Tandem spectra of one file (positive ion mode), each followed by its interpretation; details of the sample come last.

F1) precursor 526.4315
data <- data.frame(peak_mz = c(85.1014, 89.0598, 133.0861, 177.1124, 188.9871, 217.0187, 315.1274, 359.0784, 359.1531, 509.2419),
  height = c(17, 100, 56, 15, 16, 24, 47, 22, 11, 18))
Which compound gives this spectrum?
By mass alone: 133.0861 C6H13O3+, 89.0598 C4H9O2+, 85.1014 C6H13+. Commonly read as 133.0861 (polyethylene glycol unit), 89.0598 (polyethylene glycol unit), though other structures fit. Formula: undetermined. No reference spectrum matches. Elutes at 663 s.

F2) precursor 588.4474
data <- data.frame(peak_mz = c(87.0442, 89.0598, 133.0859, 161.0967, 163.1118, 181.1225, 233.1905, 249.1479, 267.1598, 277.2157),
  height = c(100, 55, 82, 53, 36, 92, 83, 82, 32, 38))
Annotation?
By mass alone: 163.1118 C11H15O+, 133.0859 C6H13O3+, 89.0598 C4H9O2+, 87.0442 C4H7O2+. Commonly read as 133.0859 (polyethylene glycol unit), 89.0598 (polyethylene glycol unit), though other structures fit. Formula: undetermined. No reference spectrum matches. Elutes at 663 s.

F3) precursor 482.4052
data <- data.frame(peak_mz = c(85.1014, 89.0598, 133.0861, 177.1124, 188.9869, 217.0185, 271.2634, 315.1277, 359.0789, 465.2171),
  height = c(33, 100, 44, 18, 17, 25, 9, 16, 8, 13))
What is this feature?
By mass alone: 133.0861 C6H13O3+, 89.0598 C4H9O2+, 85.1014 C6H13+. Commonly read as 133.0861 (polyethylene glycol unit), 89.0598 (polyethylene glycol unit), though other structures fit. Formula: undetermined. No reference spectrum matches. Elutes at 664 s.

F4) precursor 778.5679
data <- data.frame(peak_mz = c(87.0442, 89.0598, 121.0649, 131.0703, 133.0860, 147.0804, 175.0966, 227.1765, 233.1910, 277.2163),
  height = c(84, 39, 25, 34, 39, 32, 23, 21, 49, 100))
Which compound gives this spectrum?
By mass alone: 133.0860 C6H13O3+, 131.0703 C6H11O3+, 121.0649 C8H9O+, 89.0598 C4H9O2+, 87.0442 C4H7O2+. Commonly read as 133.0860 (polyethylene glycol unit), 89.0598 (polyethylene glycol unit), though other structures fit. Formula: undetermined. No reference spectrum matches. Elutes at 664 s.

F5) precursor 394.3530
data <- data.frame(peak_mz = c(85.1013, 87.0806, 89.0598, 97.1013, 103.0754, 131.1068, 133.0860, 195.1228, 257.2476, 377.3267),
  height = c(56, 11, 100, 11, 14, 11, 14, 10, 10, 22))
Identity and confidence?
By mass alone: 133.0860 C6H13O3+, 131.1068 C7H15O2+, 103.0754 C5H11O2+, 97.1013 C7H13+, 89.0598 C4H9O2+, 87.0806 C5H11O+, 85.1013 C6H13+. Commonly read as 89.0598 (polyethylene glycol unit), though other structures fit. Formula: undetermined. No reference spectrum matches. Elutes at 665 s.

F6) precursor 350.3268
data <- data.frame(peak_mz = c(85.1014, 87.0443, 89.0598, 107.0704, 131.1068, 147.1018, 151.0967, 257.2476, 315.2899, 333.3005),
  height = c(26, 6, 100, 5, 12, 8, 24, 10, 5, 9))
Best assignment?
By mass alone: 151.0967 C6H15O4+, 147.1018 C7H15O3+, 131.1068 C7H15O2+, 89.0598 C4H9O2+, 87.0443 C4H7O2+, 85.1014 C6H13+. Commonly read as 89.0598 (polyethylene glycol unit), though other structures fit. Formula: undetermined. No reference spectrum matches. Elutes at 666 s.

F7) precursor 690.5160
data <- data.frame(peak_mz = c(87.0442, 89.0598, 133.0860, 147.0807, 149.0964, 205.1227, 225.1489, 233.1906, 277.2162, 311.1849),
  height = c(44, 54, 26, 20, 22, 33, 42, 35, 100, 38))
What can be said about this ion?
By mass alone: 149.0964 C10H13O+, 133.0860 C6H13O3+, 89.0598 C4H9O2+, 87.0442 C4H7O2+. Commonly read as 133.0860 (polyethylene glycol unit), 89.0598 (polyethylene glycol unit), though other structures fit. Formula: undetermined. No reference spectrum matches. Elutes at 667 s.

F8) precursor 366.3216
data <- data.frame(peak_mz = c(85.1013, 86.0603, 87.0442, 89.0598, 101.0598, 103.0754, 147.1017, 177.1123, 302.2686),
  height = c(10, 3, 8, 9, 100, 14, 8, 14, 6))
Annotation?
By mass alone: 147.1017 C7H15O3+, 103.0754 C5H11O2+, 101.0598 C5H9O2+, 89.0598 C4H9O2+, 87.0442 C4H7O2+, 85.1013 C6H13+. Formula: undetermined. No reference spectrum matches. Elutes at 668 s.

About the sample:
Organism listed for the study: Pseudonitzschia
Mass spectrometer: Q-Exactive
Study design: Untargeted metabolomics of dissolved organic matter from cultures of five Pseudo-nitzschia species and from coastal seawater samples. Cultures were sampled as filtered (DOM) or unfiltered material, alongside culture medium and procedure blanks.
This injection: extract: unfiltered; setting: coastal seawater site; material: coastal seawater dissolved organic matter
Data set: Pseudonitzschia Metabolomes
Accession: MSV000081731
